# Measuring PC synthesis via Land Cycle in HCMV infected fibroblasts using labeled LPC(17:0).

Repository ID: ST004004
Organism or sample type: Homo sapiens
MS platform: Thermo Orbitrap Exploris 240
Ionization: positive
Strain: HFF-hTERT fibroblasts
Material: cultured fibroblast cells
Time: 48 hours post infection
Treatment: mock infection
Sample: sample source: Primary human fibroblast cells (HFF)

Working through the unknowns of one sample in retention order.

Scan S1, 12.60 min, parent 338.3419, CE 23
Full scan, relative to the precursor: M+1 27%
71.086:2[C5H11+] 80.035:1 95.086:2[C7H11+] 100.076:1[C5H10NO+] 109.114:2 111.117:2[C8H15+] 142.122:1[C8H16NO+] 149.133:2[C11H17+] 188.235:1 212.200:1 273.768:1 282.282:2 303.305:7[C22H39+] 321.315:14[C22H41O+] 321.336:2 338.342:100[precursor]
Which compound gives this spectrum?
A weak lead: FA 22:1 amide, C22H43NO, [M+H]+.

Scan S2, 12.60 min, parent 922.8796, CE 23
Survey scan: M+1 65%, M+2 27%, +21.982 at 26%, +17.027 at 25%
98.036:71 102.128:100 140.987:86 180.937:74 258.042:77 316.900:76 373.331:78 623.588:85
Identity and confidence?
Tentative composition C58H116NO6+.

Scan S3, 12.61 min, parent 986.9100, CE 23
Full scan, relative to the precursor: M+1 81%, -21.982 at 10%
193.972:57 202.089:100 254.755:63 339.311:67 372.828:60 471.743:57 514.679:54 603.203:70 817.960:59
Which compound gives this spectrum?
Tentative composition C63H120NO6+. A better scan would help confirm this. Much of the strong signal is not assigned to this ion.

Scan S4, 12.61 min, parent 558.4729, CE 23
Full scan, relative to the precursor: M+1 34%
69.894:20 79.955:22 133.086:21 198.099:22 369.300:54[C22H41O4+] 397.331:100[C24H45O4+] 450.427:23 468.190:18 537.725:20 541.397:24
Best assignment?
Ion C32H64NO6+, likely [M+NH4]+ of C32H60O6; structure open. A better scan would help confirm this.
Chance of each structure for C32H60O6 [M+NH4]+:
  2,2-bis(octanoyloxymethyl)butyl decanoate, CCCCCCCCCC(=O)OCC(CC)(COC(=O)CCCCCCC)COC(=O)CCCCCCC (7%)
  none of these (93%)

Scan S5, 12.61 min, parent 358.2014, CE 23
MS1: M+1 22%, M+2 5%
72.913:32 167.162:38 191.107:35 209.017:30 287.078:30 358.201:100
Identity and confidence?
Tentative composition C21H28NO4+.

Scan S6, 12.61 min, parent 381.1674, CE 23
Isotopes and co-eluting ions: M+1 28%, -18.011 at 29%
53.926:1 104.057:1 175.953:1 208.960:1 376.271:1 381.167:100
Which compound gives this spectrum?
Tentative composition C21H26NaO5+. Another ion of the same compound would help confirm this.

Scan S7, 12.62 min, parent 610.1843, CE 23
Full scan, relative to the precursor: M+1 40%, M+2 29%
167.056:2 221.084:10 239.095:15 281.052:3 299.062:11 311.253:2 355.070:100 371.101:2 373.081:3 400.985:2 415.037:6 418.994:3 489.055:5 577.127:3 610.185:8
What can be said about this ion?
Likely siloxane background ion.

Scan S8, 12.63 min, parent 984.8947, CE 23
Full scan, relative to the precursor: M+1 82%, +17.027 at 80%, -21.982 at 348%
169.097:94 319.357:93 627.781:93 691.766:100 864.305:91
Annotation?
Tentative composition C63H118NO6+.

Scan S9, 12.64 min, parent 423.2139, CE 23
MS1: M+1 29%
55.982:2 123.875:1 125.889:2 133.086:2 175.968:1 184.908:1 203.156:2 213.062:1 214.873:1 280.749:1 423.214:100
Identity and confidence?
Tentative composition C24H32NaO5+. Another ion of the same compound would help confirm this.

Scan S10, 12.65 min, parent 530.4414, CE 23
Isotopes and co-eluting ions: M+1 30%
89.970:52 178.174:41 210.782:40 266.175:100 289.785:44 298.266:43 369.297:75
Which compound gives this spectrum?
Ion formula C30H60NO6+; adduct and structure open. A better scan would help confirm this. Much of the strong signal is not assigned to this ion.

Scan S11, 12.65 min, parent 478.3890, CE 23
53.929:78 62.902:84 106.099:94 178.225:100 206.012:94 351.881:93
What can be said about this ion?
Tentative composition C29H52NO4+. Much of the strong signal is not assigned to this ion. The spectrum may be mixed.

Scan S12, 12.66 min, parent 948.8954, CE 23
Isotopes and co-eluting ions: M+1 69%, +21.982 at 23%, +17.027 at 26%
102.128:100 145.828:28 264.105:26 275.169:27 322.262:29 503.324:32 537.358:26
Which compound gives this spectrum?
Tentative composition C60H118NO6+.

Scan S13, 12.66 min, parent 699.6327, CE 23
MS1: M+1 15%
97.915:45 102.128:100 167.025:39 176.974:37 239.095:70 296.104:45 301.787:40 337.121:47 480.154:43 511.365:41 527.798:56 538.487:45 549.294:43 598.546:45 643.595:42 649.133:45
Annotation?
Ion formula C42H84NO6+; adduct and structure open. What was isolated is the M+1 isotope of that ion.

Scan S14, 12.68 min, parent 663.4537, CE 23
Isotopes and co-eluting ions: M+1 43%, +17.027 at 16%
380.353:11 381.355:10 495.266:27[C30H40O4P+] 537.093:3 551.328:94[C34H48O4P+] 552.336:4 590.305:3 597.736:3 607.390:100[C38H56O4P+] 608.396:4 632.186:3 663.454:47[precursor]
What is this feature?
Likely Tris(2,4-di-tert-butylphenyl)phosphate, CC(C)(C)c1ccc(OP(=O)(Oc2ccc(C(C)(C)C)cc2C(C)(C)C)Oc2ccc(C(C)(C)C)cc2C(C)(C)C)c(C(C)(C)C)c1 (C42H63O4P, [M+H]+). Likely class: Organic phosphoric acids and derivatives.
Chance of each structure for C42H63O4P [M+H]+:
  Tris(2,4-di-tert-butylphenyl)phosphate, CC(C)(C)c1ccc(OP(=O)(Oc2ccc(C(C)(C)C)cc2C(C)(C)C)Oc2ccc(C(C)(C)C)cc2C(C)(C)C)c(C(C)(C)C)c1 (78%)
  none of these (22%)

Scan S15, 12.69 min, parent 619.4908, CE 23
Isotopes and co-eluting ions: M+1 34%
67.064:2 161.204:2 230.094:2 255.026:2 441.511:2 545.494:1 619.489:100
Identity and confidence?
Ion formula C36H68NaO6+; adduct and structure open. Another ion of the same compound would help confirm this.

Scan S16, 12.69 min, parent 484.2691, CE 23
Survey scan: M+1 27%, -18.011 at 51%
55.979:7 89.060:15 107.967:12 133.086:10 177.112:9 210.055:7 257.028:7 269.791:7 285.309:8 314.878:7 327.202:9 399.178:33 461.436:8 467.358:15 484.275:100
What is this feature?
No annotation.

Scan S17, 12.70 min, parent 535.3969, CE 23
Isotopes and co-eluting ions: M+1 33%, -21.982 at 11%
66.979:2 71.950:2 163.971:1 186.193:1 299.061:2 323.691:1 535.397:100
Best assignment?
Likely siloxane background ion. A better scan would help confirm this.

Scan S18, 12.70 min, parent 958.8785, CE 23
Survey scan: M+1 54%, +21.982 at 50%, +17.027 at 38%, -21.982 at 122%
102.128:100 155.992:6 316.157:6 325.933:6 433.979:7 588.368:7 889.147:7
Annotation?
Tentative composition C61H116NO6+.

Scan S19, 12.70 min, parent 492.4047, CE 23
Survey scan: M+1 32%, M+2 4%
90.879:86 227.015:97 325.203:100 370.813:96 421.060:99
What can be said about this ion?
Tentative composition C30H54NO4+. A better scan would help confirm this. Much of the strong signal is not assigned to this ion.

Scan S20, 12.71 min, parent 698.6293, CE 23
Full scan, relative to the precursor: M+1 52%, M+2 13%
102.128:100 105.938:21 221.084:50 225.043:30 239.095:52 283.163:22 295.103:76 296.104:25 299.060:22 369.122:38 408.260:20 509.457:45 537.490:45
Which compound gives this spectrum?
Ion formula C42H84NO6+; adduct and structure open.

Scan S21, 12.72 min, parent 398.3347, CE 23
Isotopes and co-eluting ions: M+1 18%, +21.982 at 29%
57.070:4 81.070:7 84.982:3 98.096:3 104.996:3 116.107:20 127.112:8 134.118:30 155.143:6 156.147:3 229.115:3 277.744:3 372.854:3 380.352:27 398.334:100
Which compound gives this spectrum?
Ion formula C24H45O4+; adduct and structure open. What was isolated is the M+1 isotope of that ion.

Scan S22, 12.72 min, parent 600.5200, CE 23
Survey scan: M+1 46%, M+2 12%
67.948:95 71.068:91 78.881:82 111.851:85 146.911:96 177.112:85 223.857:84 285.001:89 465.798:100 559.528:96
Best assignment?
Likely inorganic or metal-containing ion.

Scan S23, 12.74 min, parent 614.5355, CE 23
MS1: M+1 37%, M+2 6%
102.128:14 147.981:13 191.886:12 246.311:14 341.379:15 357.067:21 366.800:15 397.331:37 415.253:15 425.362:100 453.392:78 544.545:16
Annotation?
Ion C36H72NO6+, likely [M+NH4]+ of C36H68O6; structure open.

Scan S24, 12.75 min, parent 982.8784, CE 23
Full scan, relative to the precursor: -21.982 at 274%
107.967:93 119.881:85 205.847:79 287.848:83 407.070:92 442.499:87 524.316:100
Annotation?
Tentative composition C63H116NO6+. A better scan would help confirm this. Much of the strong signal is not assigned to this ion.

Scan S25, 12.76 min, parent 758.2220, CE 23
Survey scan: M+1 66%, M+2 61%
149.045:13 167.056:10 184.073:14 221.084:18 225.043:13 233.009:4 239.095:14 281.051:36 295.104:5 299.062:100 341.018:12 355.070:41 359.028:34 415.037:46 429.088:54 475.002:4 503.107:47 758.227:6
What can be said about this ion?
Not annotated.
